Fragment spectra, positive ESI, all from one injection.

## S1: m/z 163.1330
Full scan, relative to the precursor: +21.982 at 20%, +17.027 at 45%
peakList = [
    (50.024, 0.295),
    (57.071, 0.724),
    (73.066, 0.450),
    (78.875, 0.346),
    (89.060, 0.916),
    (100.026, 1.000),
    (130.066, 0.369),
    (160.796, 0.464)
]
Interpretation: Likely formula C8H18O3 ([M+H]+, ion C8H19O3+). Much of the strong signal is not assigned to this ion. tR 799 s. Energy setting: 35.

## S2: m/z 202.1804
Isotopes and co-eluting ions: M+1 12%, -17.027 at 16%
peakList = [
    (51.016, 0.048),
    (62.061, 0.153, "C2H8NO+"),
    (82.990, 0.064),
    (102.092, 0.677, "C5H12NO+"),
    (105.937, 0.065),
    (109.048, 0.064),
    (123.117, 0.067, "C9H15+"),
    (202.180, 1.000, "C11H24NO2+ precursor")
]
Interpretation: Likely 4-Hydroxy-1-(2-hydroxyethyl)-2,2,6,6-tetramethylpiperidine, CC1(C)CC(O)CC(C)(C)N1CCO (C11H23NO2, [M+H]+). Class: Piperidines. tR 800 s. Energy setting: 35.
Possible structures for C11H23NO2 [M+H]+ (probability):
4-Hydroxy-1-(2-hydroxyethyl)-2,2,6,6-tetramethylpiperidine, CC1(C)CC(O)CC(C)(C)N1CCO (0.76)
1-(2-hydroxyethyl)-2,2,5,6-tetramethylpiperidin-4-ol, CC1C(O)CC(C)(C)N(CCO)C1C (0.04)
1-(2-hydroxyethyl)-2,2,5,5-tetramethylpiperidin-4-ol, CC1(C)CN(CCO)C(C)(C)CC1O (0.04)
something else (0.16)

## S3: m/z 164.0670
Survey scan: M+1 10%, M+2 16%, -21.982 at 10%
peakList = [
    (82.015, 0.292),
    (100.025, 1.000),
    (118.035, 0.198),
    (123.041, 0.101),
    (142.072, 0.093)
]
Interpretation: Likely magnesium adduct ion: MgC6H10N3O+. tR 802 s. Energy setting: 35.

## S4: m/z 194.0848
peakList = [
    (55.891, 0.082),
    (55.893, 0.076),
    (57.041, 0.079),
    (59.050, 0.095, "C3H7O+"),
    (60.024, 0.065),
    (68.101, 0.100),
    (72.082, 1.000, "C4H10N+"),
    (80.990, 0.114),
    (123.011, 0.434, "C3H7O3S+"),
    (131.101, 0.092),
    (135.045, 0.286),
    (148.113, 0.184),
    (176.108, 0.231),
    (194.085, 0.866, "C7H16NO3S+ precursor")
]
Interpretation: Likely formula C7H17NO4S ([M+H-H2O]+, ion C7H16NO3S+). This scan alone may not settle the call. The spectrum may be mixed. tR 805 s. Energy setting: 35.
Possible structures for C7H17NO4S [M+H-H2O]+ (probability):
3-[2-hydroxypropyl(methyl)amino]propane-1-sulfonic acid, CC(O)CN(C)CCCS(=O)(=O)O (0.32)
something else (0.68)

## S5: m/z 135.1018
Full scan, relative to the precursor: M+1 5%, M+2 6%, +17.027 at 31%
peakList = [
    (69.070, 0.044, "C5H9+"),
    (73.029, 0.031),
    (73.066, 1.000, "C4H9O+"),
    (79.112, 0.036),
    (87.056, 0.202),
    (89.061, 0.183, "C4H9O2+"),
    (90.001, 0.038),
    (91.076, 0.052, "C4H11O2+"),
    (99.056, 0.072),
    (117.067, 0.189)
]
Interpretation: [M+H]+ of C6H14O3; a weak lead is 2-(2-Ethoxyethoxy)ethanol, CCOCCOCCO or something close to it. Class: Organooxygen compounds. tR 812 s. Energy setting: 35.
Possible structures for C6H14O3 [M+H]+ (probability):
2-(2-Ethoxyethoxy)ethanol, CCOCCOCCO (0.45)
something else (0.55)

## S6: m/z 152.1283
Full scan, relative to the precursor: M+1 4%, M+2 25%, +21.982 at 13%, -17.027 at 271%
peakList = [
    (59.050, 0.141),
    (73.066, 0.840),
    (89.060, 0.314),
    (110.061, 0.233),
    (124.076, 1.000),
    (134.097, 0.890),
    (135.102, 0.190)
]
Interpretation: The ion is C6H18NO3+. tR 814 s. Energy setting: 35.

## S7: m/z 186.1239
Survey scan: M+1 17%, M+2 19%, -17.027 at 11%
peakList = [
    (54.077, 0.017),
    (98.097, 0.023, "C6H12N+"),
    (100.077, 0.016, "C5H10NO+"),
    (107.086, 0.027),
    (140.119, 0.052, "C7H14N3+"),
    (186.124, 1.000, "C8H16N3O2+ precursor")
]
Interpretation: Best ion formula, uncertain: C8H16N3O2+. tR 817 s. Energy setting: 35.

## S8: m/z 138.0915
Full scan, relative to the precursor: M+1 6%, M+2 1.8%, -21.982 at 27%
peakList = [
    (71.945, 0.016),
    (86.905, 0.017),
    (96.081, 0.017, "C6H10N+"),
    (107.917, 0.015),
    (121.089, 0.044),
    (138.092, 1.000, "C8H12NO+ precursor")
]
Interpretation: Likely formula C8H11NO ([M+H]+, ion C8H12NO+). tR 817 s. Energy setting: 35.
Possible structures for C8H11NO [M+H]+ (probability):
2-Acetyl-1-ethylpyrrole, CCn1cccc1C(C)=O (0.28)
something else (0.72)

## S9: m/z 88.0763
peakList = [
    (70.066, 0.270, "C4H8N+"),
    (77.971, 0.016),
    (88.076, 1.000, "C4H10NO+ precursor")
]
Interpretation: Likely formula C4H9NO ([M+H]+, ion C4H10NO+). This scan alone may not settle the call. The spectrum may be mixed. tR 819 s. Energy setting: 35.
Possible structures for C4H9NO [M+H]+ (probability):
Dimethylacetamide, CC(=O)N(C)C (0.12)
1-hydroxy-2,2-dimethylaziridine, CC1(C)CN1O (0.05)
Isobutyramide, CC(C)C(N)=O (0.05)
something else (0.78)

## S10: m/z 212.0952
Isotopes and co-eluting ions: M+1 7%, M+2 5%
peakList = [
    (58.066, 0.008, "C3H8N+"),
    (59.050, 0.006),
    (72.082, 0.065, "C4H10N+"),
    (90.092, 0.175, "C4H12NO+"),
    (123.011, 0.115, "C3H7O3S+"),
    (168.069, 0.050, "C5H14NO3S+"),
    (212.095, 1.000, "C7H18NO4S+ precursor")
]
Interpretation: The ion is C7H18NO4S+. Class: Organic sulfonic acids and derivatives. tR 822 s. Energy setting: 35.
Possible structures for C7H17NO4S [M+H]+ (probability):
C[N+](C)(CCO)CCCS(=O)(=O)[O-] (0.30)
something else (0.70)

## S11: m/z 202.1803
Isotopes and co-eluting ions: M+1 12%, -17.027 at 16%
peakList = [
    (62.061, 0.182, "C2H8NO+"),
    (88.076, 0.062, "C4H10NO+"),
    (100.055, 0.070),
    (102.092, 0.645, "C5H12NO+"),
    (122.061, 0.067),
    (138.945, 0.070),
    (202.180, 1.000, "C11H24NO2+ precursor")
]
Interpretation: Likely 4-Hydroxy-1-(2-hydroxyethyl)-2,2,6,6-tetramethylpiperidine, CC1(C)CC(O)CC(C)(C)N1CCO (C11H23NO2, [M+H]+). Class: Piperidines. tR 822 s. Energy setting: 35.
Possible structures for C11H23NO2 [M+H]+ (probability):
4-Hydroxy-1-(2-hydroxyethyl)-2,2,6,6-tetramethylpiperidine, CC1(C)CC(O)CC(C)(C)N1CCO (0.75)
1-(2-hydroxyethyl)-2,2,5,6-tetramethylpiperidin-4-ol, CC1C(O)CC(C)(C)N(CCO)C1C (0.04)
1-(2-hydroxyethyl)-2,2,5,5-tetramethylpiperidin-4-ol, CC1(C)CN(CCO)C(C)(C)CC1O (0.04)
something else (0.17)

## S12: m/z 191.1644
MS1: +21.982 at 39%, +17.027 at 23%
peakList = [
    (57.071, 0.176, "C4H9+"),
    (59.050, 0.387, "C3H7O+"),
    (73.066, 1.000, "C4H9O+"),
    (101.060, 0.546, "C5H9O2+"),
    (172.059, 0.207),
    (184.203, 0.182)
]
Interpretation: Likely formula C10H22O3 ([M+H]+, ion C10H23O3+). Class: Organooxygen compounds. tR 822 s. Energy setting: 35.

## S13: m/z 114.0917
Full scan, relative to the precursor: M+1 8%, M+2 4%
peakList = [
    (69.071, 0.043, "C5H9+"),
    (79.055, 0.087, "C6H7+"),
    (96.081, 0.078, "C6H10N+"),
    (97.066, 0.022, "C6H9O+"),
    (114.092, 1.000, "C6H12NO+ precursor")
]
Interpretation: Likely formula C6H11NO ([M+H]+, ion C6H12NO+). tR 824 s. Energy setting: 35.
Possible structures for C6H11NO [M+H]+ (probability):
Caprolactam, OC1=NCCCCC1 (0.36)
something else (0.64)

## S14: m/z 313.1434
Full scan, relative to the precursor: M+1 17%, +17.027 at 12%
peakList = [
    (91.055, 1.000, "C7H7+"),
    (149.024, 0.375, "C8H5O3+")
]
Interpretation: Likely Benzyl butyl phthalate, CCCCOC(=O)c1ccccc1C(=O)OCc1ccccc1 or a close isomer (C19H20O4, [M+H]+). Class: Benzene and substituted derivatives. tR 827 s. Energy setting: 35.
Possible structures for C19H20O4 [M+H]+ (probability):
Benzyl butyl phthalate, CCCCOC(=O)c1ccccc1C(=O)OCc1ccccc1 (0.86)
something else (0.14)

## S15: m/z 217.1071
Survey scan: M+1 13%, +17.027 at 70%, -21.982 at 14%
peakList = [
    (69.071, 0.149, "C5H9+"),
    (70.028, 0.103),
    (83.050, 0.265, "C5H7O+"),
    (89.061, 0.229, "C4H9O2+"),
    (89.886, 0.120),
    (97.065, 0.161, "C6H9O+"),
    (101.060, 0.233, "C5H9O2+"),
    (111.045, 0.991, "C6H7O2+"),
    (129.055, 0.189, "C6H9O3+"),
    (132.004, 0.110),
    (155.071, 1.000, "C8H11O3+"),
    (160.979, 0.120),
    (173.081, 0.675, "C8H13O4+")
]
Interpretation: Likely formula C10H16O5 ([M+H]+, ion C10H17O5+). tR 829 s. Energy setting: 35.
Possible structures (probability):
Lactone G (AA-DEG), O=C1CCCCC(=O)OCCOCCO1 as [M+H]+ (0.30)
bis(2-hydroxyethyl) hexanedioate, O=C(CCCCC(=O)OCCO)OCCO as [M+H-H2O]+ (0.17)
something else (0.53)

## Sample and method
Source: Mus musculus
Mass spectrometer: Thermo Q Exactive Orbitrap
Preparation in this study: Cells rinsed in ice-cold ammonium acetate, extracted with 80% methanol, dried, resuspended in water/acetonitrile; ZIC-pHILIC HILIC column, Q-Exactive, polarity switching, MS1 resolution 70,000.
Sample: material: primary NK cells from spleen; treatment: IL-2 and IL-15 stimulation
Project: Primary human and mouse NK cell metabolomics
Repository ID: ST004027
